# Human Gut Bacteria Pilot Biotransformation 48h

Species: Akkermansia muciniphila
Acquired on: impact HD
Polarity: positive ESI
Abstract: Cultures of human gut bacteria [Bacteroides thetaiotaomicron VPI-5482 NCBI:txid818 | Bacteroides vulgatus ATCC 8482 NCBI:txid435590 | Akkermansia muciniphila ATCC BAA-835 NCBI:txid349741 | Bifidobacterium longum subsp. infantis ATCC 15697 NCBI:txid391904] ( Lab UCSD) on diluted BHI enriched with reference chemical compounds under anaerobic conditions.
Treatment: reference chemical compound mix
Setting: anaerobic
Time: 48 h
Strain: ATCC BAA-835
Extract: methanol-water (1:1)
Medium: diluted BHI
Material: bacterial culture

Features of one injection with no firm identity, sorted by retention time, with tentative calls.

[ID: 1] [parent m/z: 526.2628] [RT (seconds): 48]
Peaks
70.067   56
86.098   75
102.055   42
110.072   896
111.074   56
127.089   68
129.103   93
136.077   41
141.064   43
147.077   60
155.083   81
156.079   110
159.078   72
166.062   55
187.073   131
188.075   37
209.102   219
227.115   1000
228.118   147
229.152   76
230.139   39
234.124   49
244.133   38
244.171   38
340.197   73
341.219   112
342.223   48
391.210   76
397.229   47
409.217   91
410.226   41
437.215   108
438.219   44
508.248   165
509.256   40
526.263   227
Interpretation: [M+H]+ of C22H35N7O8; a weak lead is CC(C)CC(NC(=O)CNC(=O)C(N)CCC(=O)O)C(=O)NC(Cc1cnc[nH]1)C(=O)NC(C)C(=O)O or something close to it. Class: Polypeptides.
Assigned peaks: 526.263 precursor | 437.215 C19H29N6O6+ (C3H7NO2 lost) | 410.226 C15H32N5O8+ | 340.197 C10H26N7O6+ | 209.102 C8H17O6+ | 166.062 C7H8N3O2+ | 159.078 C6H11N2O3+ | 155.083 C7H11N2O2+ | 147.077 C5H11N2O3+ | 136.077 C8H10NO+ | 129.103 C6H13N2O+ | 110.072 C5H8N3+ | 102.055 C4H8NO2+
Candidates for C22H35N7O8 [M+H]+, with the chance of each: CC(C)CC(NC(=O)CNC(=O)C(N)CCC(=O)O)C(=O)NC(Cc1cnc[nH]1)C(=O)NC(C)C(=O)O 0.24 | CCC(C)C(NC(=O)CNC(=O)C(N)CCC(=O)O)C(=O)NC(Cc1cnc[nH]1)C(=O)NC(C)C(=O)O (in silico) 0.03 | something else 0.73

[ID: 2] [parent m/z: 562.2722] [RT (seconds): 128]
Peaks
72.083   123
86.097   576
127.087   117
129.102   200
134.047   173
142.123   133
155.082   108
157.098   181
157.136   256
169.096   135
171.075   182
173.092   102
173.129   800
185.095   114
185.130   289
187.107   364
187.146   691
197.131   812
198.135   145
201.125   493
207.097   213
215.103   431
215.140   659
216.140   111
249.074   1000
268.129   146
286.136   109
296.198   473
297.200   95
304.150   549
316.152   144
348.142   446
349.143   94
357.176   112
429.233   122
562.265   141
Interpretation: Ion C23H40N5O11+, likely [M+H]+ of C23H39N5O11; structure open.
Assigned peaks: 357.176 C14H29O10+ | 348.142 C13H22N3O8+ | 316.152 C13H22N3O6+ | 296.198 C15H26N3O3+ | 286.136 C19H16N3+ | 215.140 C10H19N2O3+ | 215.103 C9H15N2O4+ | 201.125 C9H17N2O3+ | 187.146 C9H19N2O2+ | 185.130 C9H17N2O2+ | 173.129 C8H17N2O2+ | 173.092 C7H13N2O3+ | 169.096 C6H11N5O+• | 157.098 C7H13N2O2+ | 155.082 C7H11N2O2+ | 142.123 C8H16NO+ | 134.047 C5H4N5+ | 129.102 C6H13N2O+ | 127.087 C6H11N2O+ | 86.097 C5H12N+

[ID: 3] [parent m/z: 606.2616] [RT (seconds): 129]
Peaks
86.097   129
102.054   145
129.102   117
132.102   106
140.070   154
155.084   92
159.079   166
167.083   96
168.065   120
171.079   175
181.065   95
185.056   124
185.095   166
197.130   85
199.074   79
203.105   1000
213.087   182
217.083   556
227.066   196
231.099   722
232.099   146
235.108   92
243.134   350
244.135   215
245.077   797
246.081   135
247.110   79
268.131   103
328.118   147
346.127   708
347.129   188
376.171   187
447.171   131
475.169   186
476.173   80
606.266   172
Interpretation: Ion C24H40N5O13+, likely [M+H]+ of C24H39N5O13; structure open.
Assigned peaks: 606.266 precursor | 475.169 C18H27N4O11+ | 346.127 C13H20N3O8+ | 268.131 C12H18N3O4+ | 247.110 C13H15N2O3+ | 245.077 C9H13N2O6+ | 244.135 C15H18NO2+ | 235.108 C12H15N2O3+ | 232.099 C13H14NO3+ | 231.099 C9H15N2O5+ | 217.083 C8H13N2O5+ | 213.087 C9H13N2O4+ | 197.130 C10H17N2O2+ | 185.095 C11H11N3+• | 185.056 C7H9N2O4+ | 171.079 C10H9N3+• | 168.065 C6H8N4O2+• | 167.083 C8H11N2O2+ | 159.079 C9H9N3+• | 140.070 C5H8N4O+• | 86.097 C5H12N+
Candidates for C24H39N5O13 [M+H]+, with the chance of each: CCC(C)C(NC(=O)C(CCC(=O)O)NC(=O)C(CC(=O)O)NC(=O)C(CCC(=O)O)NC(=O)C(N)C(C)O)C(=O)O (in silico) 0.06 | CC(C)CC(NC(=O)C(CCC(=O)O)NC(=O)C(CC(=O)O)NC(=O)C(CCC(=O)O)NC(=O)C(N)C(C)O)C(=O)O (in silico) 0.04 | something else 0.90

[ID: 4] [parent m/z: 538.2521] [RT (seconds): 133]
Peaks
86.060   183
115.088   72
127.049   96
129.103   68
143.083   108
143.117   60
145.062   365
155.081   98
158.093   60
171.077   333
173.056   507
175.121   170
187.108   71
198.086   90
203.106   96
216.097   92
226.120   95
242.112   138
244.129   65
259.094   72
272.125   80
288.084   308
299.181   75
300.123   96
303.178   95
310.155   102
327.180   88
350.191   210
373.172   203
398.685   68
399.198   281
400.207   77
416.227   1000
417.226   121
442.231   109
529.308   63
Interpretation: Low-mass fragments fit 173.056 C6H9N2O4+, 171.077 C7H11N2O3+, 158.093 C6H12N3O2+, 145.062 C5H9N2O3+, 129.103 C6H13N2O+, 115.088 C5H11N2O+, 86.060 C4H8NO+.

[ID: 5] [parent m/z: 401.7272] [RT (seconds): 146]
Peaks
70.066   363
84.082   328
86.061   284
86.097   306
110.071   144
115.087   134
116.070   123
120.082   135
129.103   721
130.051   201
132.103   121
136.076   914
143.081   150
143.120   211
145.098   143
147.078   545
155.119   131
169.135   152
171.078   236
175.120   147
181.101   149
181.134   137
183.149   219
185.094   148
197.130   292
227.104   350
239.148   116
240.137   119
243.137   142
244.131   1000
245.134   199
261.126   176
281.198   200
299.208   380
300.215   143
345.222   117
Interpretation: Low-mass fragments fit 171.078 C7H11N2O3+, 169.135 C9H17N2O+, 155.119 C8H15N2O+, 147.078 C5H11N2O3+, 145.098 C6H13N2O2+, 136.076 C8H10NO+, 132.103 C6H14NO2+, 130.051 C5H8NO3+, 129.103 C6H13N2O+, 120.082 C8H10N+, 115.087 C5H11N2O+, 110.071 C5H8N3+, 86.097 C5H12N+, 86.061 C4H8NO+, 84.082 C5H10N+, 70.066 C4H8N+. Commonly read as 136.076 (tyrosine immonium), 86.097 (leucine or isoleucine immonium), 84.082 (lysine or pipecolate immonium), though other structures fit.

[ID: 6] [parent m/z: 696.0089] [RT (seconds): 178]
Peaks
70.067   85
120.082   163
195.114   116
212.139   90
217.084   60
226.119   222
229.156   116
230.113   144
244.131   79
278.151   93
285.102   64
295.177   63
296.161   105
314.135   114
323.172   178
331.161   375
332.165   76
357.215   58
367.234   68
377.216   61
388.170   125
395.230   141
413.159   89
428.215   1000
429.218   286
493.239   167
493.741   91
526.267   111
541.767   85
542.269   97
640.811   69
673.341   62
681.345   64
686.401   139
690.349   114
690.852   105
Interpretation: Low-mass fragments fit 120.082 C8H10N+. Commonly read as 120.082 (phenylalanine immonium), though other structures fit.
